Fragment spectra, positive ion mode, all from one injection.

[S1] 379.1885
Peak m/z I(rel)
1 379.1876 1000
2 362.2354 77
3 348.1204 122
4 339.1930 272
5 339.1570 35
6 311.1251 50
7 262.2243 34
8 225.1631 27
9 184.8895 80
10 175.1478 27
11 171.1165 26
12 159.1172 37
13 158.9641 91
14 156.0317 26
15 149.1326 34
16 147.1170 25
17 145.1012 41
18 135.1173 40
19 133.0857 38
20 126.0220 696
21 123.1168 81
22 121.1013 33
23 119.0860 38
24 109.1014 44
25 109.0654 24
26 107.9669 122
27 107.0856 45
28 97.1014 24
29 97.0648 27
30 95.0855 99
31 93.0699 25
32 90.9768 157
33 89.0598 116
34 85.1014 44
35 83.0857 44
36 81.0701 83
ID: Low-mass fragments fit 159.1172 C12H15+, 145.1012 C11H13+, 135.1173 C10H15+, 123.1168 C9H15+, 119.0860 C9H11+, 109.1014 C8H13+, 107.0856 C8H11+, 95.0855 C7H11+, 89.0598 C4H9O2+, 85.1014 C6H13+, 83.0857 C6H11+, 81.0701 C6H9+. Possible markers: 89.0598 (polyethylene glycol unit). No confident formula. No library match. Retention 10.2 min.

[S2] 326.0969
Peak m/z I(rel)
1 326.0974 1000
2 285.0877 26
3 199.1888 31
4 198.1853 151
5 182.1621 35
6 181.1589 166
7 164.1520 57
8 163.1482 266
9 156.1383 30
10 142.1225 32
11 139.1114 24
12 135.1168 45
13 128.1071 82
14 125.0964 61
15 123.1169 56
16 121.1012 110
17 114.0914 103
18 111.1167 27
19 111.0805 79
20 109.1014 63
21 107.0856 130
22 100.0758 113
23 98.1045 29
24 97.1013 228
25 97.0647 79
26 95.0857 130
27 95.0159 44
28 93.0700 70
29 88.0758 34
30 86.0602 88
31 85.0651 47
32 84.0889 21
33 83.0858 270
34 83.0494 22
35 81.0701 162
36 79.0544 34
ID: Low-mass fragments fit 123.1169 C9H15+, 121.1012 C9H13+, 111.1167 C8H15+, 109.1014 C8H13+, 107.0856 C8H11+, 97.1013 C7H13+, 95.0857 C7H11+, 93.0700 C7H9+, 88.0758 C4H10NO+, 86.0602 C4H8NO+, 83.0858 C6H11+, 81.0701 C6H9+, 79.0544 C6H7+. No confident formula. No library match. Retention 10.2 min.

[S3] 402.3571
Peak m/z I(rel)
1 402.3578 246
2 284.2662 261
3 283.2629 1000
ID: No confident formula. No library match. Retention 10.2 min.

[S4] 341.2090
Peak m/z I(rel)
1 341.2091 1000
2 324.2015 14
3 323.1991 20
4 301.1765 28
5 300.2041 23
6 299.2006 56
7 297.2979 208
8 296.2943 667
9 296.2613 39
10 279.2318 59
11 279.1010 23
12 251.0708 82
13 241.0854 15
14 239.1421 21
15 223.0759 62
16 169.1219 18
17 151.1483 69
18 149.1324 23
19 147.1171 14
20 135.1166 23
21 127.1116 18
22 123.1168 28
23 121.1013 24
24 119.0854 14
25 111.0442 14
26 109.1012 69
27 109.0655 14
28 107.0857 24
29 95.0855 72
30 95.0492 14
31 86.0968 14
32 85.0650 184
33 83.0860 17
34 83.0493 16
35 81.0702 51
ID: Low-mass fragments fit 151.1483 C11H19+, 109.1012 C8H13+, 95.0855 C7H11+, 81.0702 C6H9+. No confident formula. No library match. Retention 10.2 min.

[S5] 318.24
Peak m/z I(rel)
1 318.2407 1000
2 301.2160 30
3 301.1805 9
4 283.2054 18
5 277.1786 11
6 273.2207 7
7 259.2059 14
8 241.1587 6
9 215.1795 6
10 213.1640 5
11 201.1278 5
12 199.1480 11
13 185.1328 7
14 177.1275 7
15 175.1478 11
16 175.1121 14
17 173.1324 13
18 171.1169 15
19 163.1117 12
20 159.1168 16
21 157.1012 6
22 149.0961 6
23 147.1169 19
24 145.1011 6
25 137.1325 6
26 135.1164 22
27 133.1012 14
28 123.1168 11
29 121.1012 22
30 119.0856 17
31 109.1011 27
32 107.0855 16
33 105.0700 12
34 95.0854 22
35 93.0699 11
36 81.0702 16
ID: Low-mass fragments fit 137.1325 C10H17+, 135.1164 C10H15+, 123.1168 C9H15+, 121.1012 C9H13+, 109.1011 C8H13+, 107.0855 C8H11+, 105.0700 C8H9+, 95.0854 C7H11+, 93.0699 C7H9+, 81.0702 C6H9+. No confident formula. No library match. Retention 10.2 min.

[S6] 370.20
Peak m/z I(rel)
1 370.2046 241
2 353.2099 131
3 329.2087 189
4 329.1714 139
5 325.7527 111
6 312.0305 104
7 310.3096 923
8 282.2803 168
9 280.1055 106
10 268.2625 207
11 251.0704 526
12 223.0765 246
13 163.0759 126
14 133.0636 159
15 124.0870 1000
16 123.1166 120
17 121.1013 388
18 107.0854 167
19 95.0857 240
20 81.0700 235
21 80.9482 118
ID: Low-mass fragments fit 123.1166 C9H15+, 121.1013 C9H13+, 107.0854 C8H11+, 95.0857 C7H11+, 81.0700 C6H9+. No confident formula. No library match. Retention 10.2 min.

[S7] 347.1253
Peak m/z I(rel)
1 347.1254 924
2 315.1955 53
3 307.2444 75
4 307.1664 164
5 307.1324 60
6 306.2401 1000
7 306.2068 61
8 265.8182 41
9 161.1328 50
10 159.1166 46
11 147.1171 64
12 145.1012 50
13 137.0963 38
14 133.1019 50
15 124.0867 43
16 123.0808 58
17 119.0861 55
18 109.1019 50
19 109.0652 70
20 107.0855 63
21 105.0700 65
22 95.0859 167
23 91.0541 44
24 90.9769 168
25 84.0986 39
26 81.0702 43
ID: Low-mass fragments fit 161.1328 C12H17+, 147.1171 C11H15+, 145.1012 C11H13+, 119.0861 C9H11+, 107.0855 C8H11+, 105.0700 C8H9+, 95.0859 C7H11+. No confident formula. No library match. Retention 10.2 min.

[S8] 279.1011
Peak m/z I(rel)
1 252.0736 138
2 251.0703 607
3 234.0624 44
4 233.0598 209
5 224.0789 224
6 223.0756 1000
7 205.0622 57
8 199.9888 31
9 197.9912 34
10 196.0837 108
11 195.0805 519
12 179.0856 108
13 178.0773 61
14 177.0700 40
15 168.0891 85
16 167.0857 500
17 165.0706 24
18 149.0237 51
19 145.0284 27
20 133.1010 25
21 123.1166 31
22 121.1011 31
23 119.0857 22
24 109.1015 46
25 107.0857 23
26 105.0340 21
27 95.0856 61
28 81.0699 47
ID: Low-mass fragments fit 95.0856 C7H11+. No confident formula. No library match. Retention 10.2 min.

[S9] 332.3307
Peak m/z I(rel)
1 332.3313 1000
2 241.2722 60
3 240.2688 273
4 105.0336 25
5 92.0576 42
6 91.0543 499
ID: Low-mass fragments fit 91.0543 C7H7+. Possible markers: 91.0543 (benzyl or tropylium). No confident formula. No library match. Retention 10.3 min.

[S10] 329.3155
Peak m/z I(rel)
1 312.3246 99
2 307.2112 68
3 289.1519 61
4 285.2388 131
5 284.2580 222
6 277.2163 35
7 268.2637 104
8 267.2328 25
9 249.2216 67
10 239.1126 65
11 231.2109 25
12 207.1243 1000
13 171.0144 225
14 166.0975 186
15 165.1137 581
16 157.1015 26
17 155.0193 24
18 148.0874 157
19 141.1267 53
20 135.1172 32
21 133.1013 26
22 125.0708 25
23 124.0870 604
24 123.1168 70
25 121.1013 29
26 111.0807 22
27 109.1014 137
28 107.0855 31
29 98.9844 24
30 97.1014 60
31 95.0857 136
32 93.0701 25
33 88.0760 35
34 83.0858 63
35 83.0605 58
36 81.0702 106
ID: Low-mass fragments fit 123.1168 C9H15+, 109.1014 C8H13+, 97.1014 C7H13+, 95.0857 C7H11+, 83.0858 C6H11+, 83.0605 C4H7N2+, 81.0702 C6H9+. No confident formula. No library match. Retention 10.3 min.

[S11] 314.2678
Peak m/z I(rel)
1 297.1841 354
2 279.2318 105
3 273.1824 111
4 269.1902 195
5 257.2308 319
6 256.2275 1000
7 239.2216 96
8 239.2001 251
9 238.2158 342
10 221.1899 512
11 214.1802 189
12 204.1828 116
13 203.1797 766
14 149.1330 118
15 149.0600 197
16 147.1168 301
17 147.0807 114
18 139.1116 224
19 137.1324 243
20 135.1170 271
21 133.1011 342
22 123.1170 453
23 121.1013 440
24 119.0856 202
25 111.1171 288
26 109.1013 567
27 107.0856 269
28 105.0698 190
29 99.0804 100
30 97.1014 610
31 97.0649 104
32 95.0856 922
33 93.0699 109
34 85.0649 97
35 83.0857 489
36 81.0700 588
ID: Low-mass fragments fit 137.1324 C10H17+, 123.1170 C9H15+, 111.1171 C8H15+, 109.1013 C8H13+, 107.0856 C8H11+, 105.0698 C8H9+, 97.1014 C7H13+, 95.0856 C7H11+, 93.0699 C7H9+, 83.0857 C6H11+, 81.0700 C6H9+. No confident formula. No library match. Retention 10.3 min.

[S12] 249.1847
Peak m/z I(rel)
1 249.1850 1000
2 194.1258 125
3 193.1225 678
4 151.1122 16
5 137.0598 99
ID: No confident formula. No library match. Retention 10.3 min.

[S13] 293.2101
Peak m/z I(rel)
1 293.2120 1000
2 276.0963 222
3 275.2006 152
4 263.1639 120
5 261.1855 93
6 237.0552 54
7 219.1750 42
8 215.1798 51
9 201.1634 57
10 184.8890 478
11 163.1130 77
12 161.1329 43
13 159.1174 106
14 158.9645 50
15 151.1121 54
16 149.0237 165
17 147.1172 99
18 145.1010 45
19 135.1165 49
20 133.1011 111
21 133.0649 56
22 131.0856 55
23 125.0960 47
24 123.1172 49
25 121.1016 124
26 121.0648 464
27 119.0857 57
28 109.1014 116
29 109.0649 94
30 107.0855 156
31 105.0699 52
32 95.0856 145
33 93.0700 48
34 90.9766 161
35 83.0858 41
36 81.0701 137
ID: Low-mass fragments fit 161.1329 C12H17+, 159.1174 C12H15+, 147.1172 C11H15+, 145.1010 C11H13+, 135.1165 C10H15+, 133.1011 C10H13+, 131.0856 C10H11+, 123.1172 C9H15+, 121.1016 C9H13+, 119.0857 C9H11+, 109.1014 C8H13+, 107.0855 C8H11+, 105.0699 C8H9+, 95.0856 C7H11+, 93.0700 C7H9+, 83.0858 C6H11+, 81.0701 C6H9+. No confident formula. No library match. Retention 10.3 min.

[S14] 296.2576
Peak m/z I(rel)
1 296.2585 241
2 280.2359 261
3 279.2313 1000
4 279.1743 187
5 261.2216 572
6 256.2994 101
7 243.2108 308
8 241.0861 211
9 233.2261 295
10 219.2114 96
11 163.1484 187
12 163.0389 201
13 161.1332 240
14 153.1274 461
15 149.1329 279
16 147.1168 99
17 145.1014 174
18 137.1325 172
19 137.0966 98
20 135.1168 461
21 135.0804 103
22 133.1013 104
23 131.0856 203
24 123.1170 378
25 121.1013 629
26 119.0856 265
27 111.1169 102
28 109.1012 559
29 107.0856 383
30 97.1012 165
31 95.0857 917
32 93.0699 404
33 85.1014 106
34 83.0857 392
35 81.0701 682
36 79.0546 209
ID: Low-mass fragments fit 163.1484 C12H19+, 149.1329 C11H17+, 137.1325 C10H17+, 135.1168 C10H15+, 123.1170 C9H15+, 121.1013 C9H13+, 111.1169 C8H15+, 109.1012 C8H13+, 107.0856 C8H11+, 97.1012 C7H13+, 95.0857 C7H11+, 93.0699 C7H9+, 85.1014 C6H13+, 83.0857 C6H11+, 81.0701 C6H9+, 79.0546 C6H7+. No confident formula. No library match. Retention 10.3 min.

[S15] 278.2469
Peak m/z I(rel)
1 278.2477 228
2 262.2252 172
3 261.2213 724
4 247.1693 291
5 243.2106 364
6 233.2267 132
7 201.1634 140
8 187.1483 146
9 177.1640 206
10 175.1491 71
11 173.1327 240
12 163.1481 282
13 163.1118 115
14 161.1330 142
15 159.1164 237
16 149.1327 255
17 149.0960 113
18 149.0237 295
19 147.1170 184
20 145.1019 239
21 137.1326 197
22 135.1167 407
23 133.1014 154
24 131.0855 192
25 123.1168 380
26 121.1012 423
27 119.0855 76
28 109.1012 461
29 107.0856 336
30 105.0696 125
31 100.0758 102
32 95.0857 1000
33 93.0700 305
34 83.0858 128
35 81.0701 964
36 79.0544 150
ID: Low-mass fragments fit 163.1481 C12H19+, 161.1330 C12H17+, 149.1327 C11H17+, 147.1170 C11H15+, 137.1326 C10H17+, 135.1167 C10H15+, 133.1014 C10H13+, 123.1168 C9H15+, 121.1012 C9H13+, 119.0855 C9H11+, 109.1012 C8H13+, 107.0856 C8H11+, 105.0696 C8H9+, 95.0857 C7H11+, 93.0700 C7H9+, 83.0858 C6H11+, 81.0701 C6H9+, 79.0544 C6H7+. No confident formula. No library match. Retention 10.3 min.

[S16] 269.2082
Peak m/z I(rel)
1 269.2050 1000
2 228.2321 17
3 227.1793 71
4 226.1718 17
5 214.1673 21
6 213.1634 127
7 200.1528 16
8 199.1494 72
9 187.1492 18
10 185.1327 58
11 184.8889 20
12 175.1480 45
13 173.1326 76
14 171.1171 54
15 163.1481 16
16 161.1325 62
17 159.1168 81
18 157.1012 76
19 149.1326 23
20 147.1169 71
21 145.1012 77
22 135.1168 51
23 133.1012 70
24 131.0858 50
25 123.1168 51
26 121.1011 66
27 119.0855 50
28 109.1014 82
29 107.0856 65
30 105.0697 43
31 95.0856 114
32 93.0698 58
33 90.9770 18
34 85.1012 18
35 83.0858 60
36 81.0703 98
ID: Low-mass fragments fit 85.1012 C6H13+. No confident formula. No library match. Retention 10.3 min.

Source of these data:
Source given for the study: environmental samples
MS platform: Q Exactive
Preparation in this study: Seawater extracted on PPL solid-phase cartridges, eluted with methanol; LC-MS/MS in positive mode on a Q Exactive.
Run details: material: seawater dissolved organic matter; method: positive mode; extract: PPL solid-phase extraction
Dataset: Marine DOM Hawaii K-Bay Survey
MassIVE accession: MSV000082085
